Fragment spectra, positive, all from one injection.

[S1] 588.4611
160.096 -> 1.000 [C7H14NO3+]
165.090 -> 0.925 [C10H13O2+]
161.100 -> 0.152
588.464 -> 0.111 [C36H62NO5+ (precursor)]
429.369 -> 0.109
125.059 -> 0.081 [C7H9O2+]
571.443 -> 0.073
428.366 -> 0.067
313.276 -> 0.060
114.007 -> 0.059
152.072 -> 0.056
204.134 -> 0.055
149.096 -> 0.048 [C10H13O+]
172.138 -> 0.047
144.106 -> 0.046
277.003 -> 0.046
570.442 -> 0.046
146.061 -> 0.045
154.093 -> 0.044
301.215 -> 0.044 [C20H29O2+]
178.174 -> 0.042
366.249 -> 0.042
Interpretation: Best ion formula, uncertain: C36H62NO5+. tR 6.0 min.

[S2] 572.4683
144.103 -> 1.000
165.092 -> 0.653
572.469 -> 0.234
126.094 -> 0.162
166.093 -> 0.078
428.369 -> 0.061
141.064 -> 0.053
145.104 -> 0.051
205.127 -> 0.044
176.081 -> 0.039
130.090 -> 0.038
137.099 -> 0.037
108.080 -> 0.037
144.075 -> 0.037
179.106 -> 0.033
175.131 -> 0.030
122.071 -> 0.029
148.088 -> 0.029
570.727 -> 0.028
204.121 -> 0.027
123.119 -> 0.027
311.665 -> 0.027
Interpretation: Not annotated. tR 6.0 min.

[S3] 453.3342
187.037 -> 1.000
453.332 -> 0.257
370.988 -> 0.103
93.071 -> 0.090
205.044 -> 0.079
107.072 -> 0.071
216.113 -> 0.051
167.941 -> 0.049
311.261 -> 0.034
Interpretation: Best ion formula, uncertain: C30H45O3+. A better scan would help confirm this. tR 6.4 min.

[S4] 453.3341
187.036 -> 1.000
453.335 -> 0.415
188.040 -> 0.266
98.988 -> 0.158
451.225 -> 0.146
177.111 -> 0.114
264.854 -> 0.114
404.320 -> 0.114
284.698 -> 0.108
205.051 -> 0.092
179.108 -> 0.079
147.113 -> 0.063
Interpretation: Best ion formula, uncertain: C30H45O3+. A better scan would help confirm this. Much of the strong signal is not assigned to this ion. tR 6.4 min.

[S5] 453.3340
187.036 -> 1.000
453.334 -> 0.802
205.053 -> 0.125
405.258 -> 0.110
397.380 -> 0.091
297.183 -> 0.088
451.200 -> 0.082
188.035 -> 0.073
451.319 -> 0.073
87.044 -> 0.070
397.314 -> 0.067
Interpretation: Best ion formula, uncertain: C30H45O3+. A better scan would help confirm this. Much of the strong signal is not assigned to this ion. tR 6.4 min.

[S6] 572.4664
144.102 -> 1.000 [C7H14NO2+]
165.091 -> 0.292 [C10H13O2+]
572.469 -> 0.112 [C36H62NO4+ (precursor)]
145.106 -> 0.077
126.092 -> 0.047 [C7H12NO+]
205.120 -> 0.026
166.097 -> 0.023
Interpretation: Best ion formula, uncertain: C36H62NO4+. tR 6.5 min.

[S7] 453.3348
187.036 -> 1.000 [C9H8NaO3+]
453.334 -> 0.979 [C28H46NaO3+ (precursor)]
188.041 -> 0.152
100.117 -> 0.129
123.117 -> 0.123 [C9H15+]
393.287 -> 0.084
451.234 -> 0.068
205.043 -> 0.066
313.272 -> 0.058 [C19H37O3+]
259.012 -> 0.052
Interpretation: Best ion formula, uncertain: C28H46NaO3+. tR 6.5 min.
Chance of each structure for C28H46O3 [M+Na]+: Cc1c(O)cc2c(c1C=O)OC(C)(CCCC(C)CCCC(C)CCCC(C)C)CC2, p=0.11; Cc1cc(O)c(C=O)c2c1OC(C)(CCCC(C)CCCC(C)CCCC(C)C)CC2, p=0.10; CC(=O)c1c(O)ccc2c1OC(C)(CCCC(C)CCCC(C)CCCC(C)C)CC2, p=0.06; CC(=O)c1cc2c(cc1O)OC(C)(CCCC(C)CCCC(C)CCCC(C)C)CC2, p=0.04; none of these, p=0.69

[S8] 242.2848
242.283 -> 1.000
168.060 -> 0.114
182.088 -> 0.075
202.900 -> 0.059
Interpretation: Best ion formula, uncertain: C16H36N+. tR 6.5 min.

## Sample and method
MS platform: maXis
Run type: blank
Method: RP C18 LC-MS/MS positive, maXis qTOF
Data set: AMG 500 antibiotics 09222016
Tags: Fecal, American Gut, antibiotic
